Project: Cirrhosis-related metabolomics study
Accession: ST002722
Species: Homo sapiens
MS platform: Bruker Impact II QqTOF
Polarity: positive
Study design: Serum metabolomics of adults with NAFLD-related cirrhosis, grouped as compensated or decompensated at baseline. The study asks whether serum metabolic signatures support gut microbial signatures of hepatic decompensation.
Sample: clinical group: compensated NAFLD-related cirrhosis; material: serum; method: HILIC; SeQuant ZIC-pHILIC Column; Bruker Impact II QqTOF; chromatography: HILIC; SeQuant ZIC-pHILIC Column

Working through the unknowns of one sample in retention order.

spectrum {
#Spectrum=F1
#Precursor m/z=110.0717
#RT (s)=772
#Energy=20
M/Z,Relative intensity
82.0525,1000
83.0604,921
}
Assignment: Ion formula probably C5H8N3+. Possibly formed in the source. (p = 0.69).
Peak assignments: 83.0604 = C4H7N2+ (HCN lost)

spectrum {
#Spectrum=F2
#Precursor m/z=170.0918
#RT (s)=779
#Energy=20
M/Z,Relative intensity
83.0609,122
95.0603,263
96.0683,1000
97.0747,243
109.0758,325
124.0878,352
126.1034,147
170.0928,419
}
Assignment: [M+H]+ of C7H11N3O2; best candidate, uncertain: 3-methylhistidine, Cn1cncc1CC(N)C(=O)O. (p = 0.58).
Candidates for C7H11N3O2 [M+H]+, with the chance of each: 3-methylhistidine, Cn1cncc1CC(N)C(=O)O: 58%; 1-Methyl-L-histidine, Cn1cnc(CC(N)C(=O)O)c1: 19%; something else: 23%
Peak assignments: 170.0928 = C7H12N3O2+ precursor; 126.1034 = C6H12N3+ (CO2 lost); 124.0878 = C6H10N3+ (CH2O2 lost); 109.0758 = C6H9N2+ (CH3NO2 lost); 97.0747 = C5H9N2+ (C2H3NO2 lost); 95.0603 = C5H7N2+ (C2H5NO2 lost); 83.0609 = C4H7N2+ (C3H5NO2 lost)

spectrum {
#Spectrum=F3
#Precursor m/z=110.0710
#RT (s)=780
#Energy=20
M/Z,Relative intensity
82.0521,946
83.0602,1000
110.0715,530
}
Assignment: Ion C5H8N3+, likely [M+H]+ of C5H7N3; structure open. A better scan would help confirm this. (p = 0.91).
Peak assignments: 110.0715 = C5H8N3+ precursor; 83.0602 = C4H7N2+ (HCN lost)

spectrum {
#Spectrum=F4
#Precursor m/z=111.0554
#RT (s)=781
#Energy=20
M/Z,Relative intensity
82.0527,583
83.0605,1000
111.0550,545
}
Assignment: Likely Imidazole-4-acetaldehyde, O=CCc1c[nH]cn1 (C5H6N2O, [M+H]+). (p = 0.74).
Candidates for C5H6N2O [M+H]+, with the chance of each: Imidazole-4-acetaldehyde, O=CCc1c[nH]cn1: 74%; something else: 26%
Peak assignments: 111.0550 = C5H7N2O+ precursor; 83.0605 = C4H7N2+ (CO lost)

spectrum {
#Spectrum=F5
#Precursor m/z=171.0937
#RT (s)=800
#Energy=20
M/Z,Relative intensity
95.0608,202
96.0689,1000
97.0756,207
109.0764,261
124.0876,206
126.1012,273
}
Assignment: Ion C7H12N3O2+, likely [M+H]+ of C7H11N3O2; structure open. What was isolated is the M+1 isotope of that ion. (p = 0.76)

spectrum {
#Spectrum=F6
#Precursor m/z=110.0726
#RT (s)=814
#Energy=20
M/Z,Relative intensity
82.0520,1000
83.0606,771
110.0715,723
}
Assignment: Ion formula probably C5H8N3+. (p = 0.69).
Peak assignments: 110.0715 = C5H8N3+ precursor; 83.0606 = C4H7N2+ (HCN lost)

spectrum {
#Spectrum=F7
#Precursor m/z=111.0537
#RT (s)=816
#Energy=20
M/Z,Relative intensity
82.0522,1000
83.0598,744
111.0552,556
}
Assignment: Likely Imidazole-4-acetaldehyde, O=CCc1c[nH]cn1 (C5H6N2O, [M+H]+). Likely class: Azoles. (p = 0.82).
Candidates for C5H6N2O [M+H]+, with the chance of each: Imidazole-4-acetaldehyde, O=CCc1c[nH]cn1: 82%; something else: 18%
Peak assignments: 111.0552 = C5H7N2O+ precursor; 83.0598 = C4H7N2+ (CO lost)

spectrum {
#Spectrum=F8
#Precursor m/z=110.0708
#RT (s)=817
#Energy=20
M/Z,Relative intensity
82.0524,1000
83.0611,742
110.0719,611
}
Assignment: Ion formula probably C5H8N3+. Possibly formed in the source. (p = 0.69).
Peak assignments: 110.0719 = C5H8N3+ precursor; 83.0611 = C4H7N2+ (HCN lost)

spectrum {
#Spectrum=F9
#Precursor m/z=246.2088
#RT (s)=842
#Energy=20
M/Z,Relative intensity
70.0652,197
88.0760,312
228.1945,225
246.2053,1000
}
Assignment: Ion C13H28NO3+, likely [M+H]+ of C13H27NO3; structure open. (p = 0.84).
Peak assignments: 246.2053 = C13H28NO3+ precursor; 228.1945 = C13H26NO2+ (H2O lost); 88.0760 = C4H10NO+; 70.0652 = C4H8N+

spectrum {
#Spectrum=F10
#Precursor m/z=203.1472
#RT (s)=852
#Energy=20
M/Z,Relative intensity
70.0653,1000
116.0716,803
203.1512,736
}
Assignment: The ion is C8H19N4O2+. (p = 1.00).
Candidates for C8H18N4O2 [M+H]+, with the chance of each: Arginine ethyl ester, CCOC(=O)C(N)CCCNC(=N)N: 14%; Symmetric dimethylarginine, CN=C(NC)NCCCC(N)C(=O)O: 10%; N,N-dimethylarginine, [H]N=C(NCCCC(N)C(=O)O)N(C)C: 8%; something else: 68%
Peak assignments: 203.1512 = C8H19N4O2+ precursor; 116.0716 = C5H10NO2+ (C3H9N3 lost); 70.0653 = C4H8N+

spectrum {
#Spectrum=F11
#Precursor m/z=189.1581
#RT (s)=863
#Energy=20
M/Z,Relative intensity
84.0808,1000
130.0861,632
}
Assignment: The ion is C9H21N2O2+. (p = 1.00).
Peak assignments: 130.0861 = C6H12NO2+ (C3H9N lost); 84.0808 = C5H10N+

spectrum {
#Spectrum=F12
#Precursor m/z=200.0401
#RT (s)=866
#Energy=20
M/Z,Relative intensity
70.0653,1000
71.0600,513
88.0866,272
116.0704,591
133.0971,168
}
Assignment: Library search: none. No confident formula. Low-mass fragments fit 70.0653 C4H8N+. Possible markers: 70.0653 (proline immonium).

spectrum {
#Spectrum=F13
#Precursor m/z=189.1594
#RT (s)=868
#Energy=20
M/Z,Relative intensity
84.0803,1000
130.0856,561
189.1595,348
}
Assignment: The ion is C9H21N2O2+. Likely class: Carboxylic acids and derivatives. (p = 1.00).
Peak assignments: 189.1595 = C9H21N2O2+ precursor; 130.0856 = C6H12NO2+ (C3H9N lost); 84.0803 = C5H10N+

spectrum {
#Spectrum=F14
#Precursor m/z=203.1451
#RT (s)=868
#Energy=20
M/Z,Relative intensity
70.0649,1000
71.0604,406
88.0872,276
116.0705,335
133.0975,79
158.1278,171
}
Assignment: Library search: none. No confident formula.

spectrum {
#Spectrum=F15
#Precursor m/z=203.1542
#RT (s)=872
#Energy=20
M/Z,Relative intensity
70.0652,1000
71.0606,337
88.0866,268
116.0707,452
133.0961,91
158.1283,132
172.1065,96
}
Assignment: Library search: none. No confident formula. Low-mass fragments fit 71.0606 C3H7N2+, 70.0652 C4H8N+. Possible markers: 70.0652 (proline immonium).

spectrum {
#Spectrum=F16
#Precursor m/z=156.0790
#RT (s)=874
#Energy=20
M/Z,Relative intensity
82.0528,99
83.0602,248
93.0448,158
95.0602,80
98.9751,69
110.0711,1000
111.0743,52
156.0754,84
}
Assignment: Tentatively histidine, NC(Cc1c[nH]cn1)C(=O)O or a related isomer (C6H9N3O2, [M+H]+). (p = 0.60).
Candidates for C6H9N3O2 [M+H]+, with the chance of each: histidine, NC(Cc1c[nH]cn1)C(=O)O: 30%; 3-Imidazolyl-alanine, NC(Cc1ncc[nH]1)C(=O)O: 4%; something else: 66%
Peak assignments: 156.0754 = C6H10N3O2+ precursor; 110.0711 = C5H8N3+ (CH2O2 lost); 95.0602 = C5H7N2+ (CH3NO2 lost); 93.0448 = C5H5N2+ (CH5NO2 lost); 83.0602 = C4H7N2+ (C2H3NO2 lost)

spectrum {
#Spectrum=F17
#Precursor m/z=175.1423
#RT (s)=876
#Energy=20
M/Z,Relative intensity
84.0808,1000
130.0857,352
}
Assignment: Likely N6,N6-Dimethyllysine, CN(C)CCCCC(N)C(=O)O (C8H18N2O2, [M+H]+). (p = 0.78).
Candidates for C8H18N2O2 [M+H]+, with the chance of each: N6,N6-Dimethyllysine, CN(C)CCCCC(N)C(=O)O: 78%; something else: 22%
Peak assignments: 130.0857 = C6H12NO2+ (C2H7N lost); 84.0808 = C5H10N+ (C3H9NO2 lost)

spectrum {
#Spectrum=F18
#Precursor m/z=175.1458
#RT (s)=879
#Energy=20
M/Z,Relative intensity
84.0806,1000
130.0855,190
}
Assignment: Likely N6,N6-Dimethyllysine, CN(C)CCCCC(N)C(=O)O (C8H18N2O2, [M+H]+). Likely class: Carboxylic acids and derivatives. (p = 0.77).
Candidates for C8H18N2O2 [M+H]+, with the chance of each: N6,N6-Dimethyllysine, CN(C)CCCCC(N)C(=O)O: 77%; something else: 23%
Peak assignments: 130.0855 = C6H12NO2+ (C2H7N lost); 84.0806 = C5H10N+ (C3H9NO2 lost)

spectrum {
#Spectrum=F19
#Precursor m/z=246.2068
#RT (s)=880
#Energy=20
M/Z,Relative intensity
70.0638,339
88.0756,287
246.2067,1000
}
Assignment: Ion C13H28NO3+, likely [M+H]+ of C13H27NO3; structure open. A better scan would help confirm this. (p = 0.72).
Peak assignments: 246.2067 = C13H28NO3+ precursor; 88.0756 = C4H10NO+; 70.0638 = C4H8N+

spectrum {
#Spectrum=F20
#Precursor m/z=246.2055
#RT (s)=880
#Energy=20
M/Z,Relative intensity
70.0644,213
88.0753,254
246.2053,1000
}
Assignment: Ion C13H28NO3+, likely [M+H]+ of C13H27NO3; structure open. A better scan would help confirm this. (p = 0.72).
Peak assignments: 246.2053 = C13H28NO3+ precursor; 88.0753 = C4H10NO+; 70.0644 = C4H8N+

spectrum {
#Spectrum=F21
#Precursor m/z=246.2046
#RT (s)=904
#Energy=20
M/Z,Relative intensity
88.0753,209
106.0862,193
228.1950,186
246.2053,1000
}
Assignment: Ion C13H28NO3+, likely [M+H]+ of C13H27NO3; structure open. (p = 0.75).
Peak assignments: 246.2053 = C13H28NO3+ precursor; 228.1950 = C13H26NO2+ (H2O lost); 106.0862 = C4H12NO2+; 88.0753 = C4H10NO+

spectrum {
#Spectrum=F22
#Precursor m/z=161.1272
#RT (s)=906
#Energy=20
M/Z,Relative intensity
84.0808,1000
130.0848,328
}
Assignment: The ion is C7H17N2O2+. (p = 1.00).
Peak assignments: 130.0848 = C6H12NO2+ (CH5N lost); 84.0808 = C5H10N+ (C2H7NO2 lost)

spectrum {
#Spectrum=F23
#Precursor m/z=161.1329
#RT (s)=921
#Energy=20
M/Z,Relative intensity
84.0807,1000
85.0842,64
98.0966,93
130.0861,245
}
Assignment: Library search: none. No confident formula.

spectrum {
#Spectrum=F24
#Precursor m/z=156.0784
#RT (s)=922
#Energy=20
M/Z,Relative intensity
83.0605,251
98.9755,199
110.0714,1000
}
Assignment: Likely histidine, NC(Cc1c[nH]cn1)C(=O)O (C6H9N3O2, [M+H]+). Likely class: Carboxylic acids and derivatives. A better scan would help confirm this. (p = 0.89).
Candidates for C6H9N3O2 [M+H]+, with the chance of each: histidine, NC(Cc1c[nH]cn1)C(=O)O: 89%; something else: 11%
Peak assignments: 110.0714 = C5H8N3+ histidine immonium; 83.0605 = C4H7N2+ (C2H3NO2 lost)

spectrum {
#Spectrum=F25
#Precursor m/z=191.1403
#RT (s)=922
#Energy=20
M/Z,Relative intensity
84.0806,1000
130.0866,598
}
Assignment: Likely 2-amino-6-(2-hydroxyethylamino)hexanoic acid, NC(CCCCNCCO)C(=O)O (C8H18N2O3, [M+H]+). (p = 0.74).
Candidates for C8H18N2O3 [M+H]+, with the chance of each: 2-amino-6-(2-hydroxyethylamino)hexanoic acid, NC(CCCCNCCO)C(=O)O: 74%; something else: 26%
Peak assignments: 130.0866 = C6H12NO2+ (C2H7NO lost); 84.0806 = C5H10N+
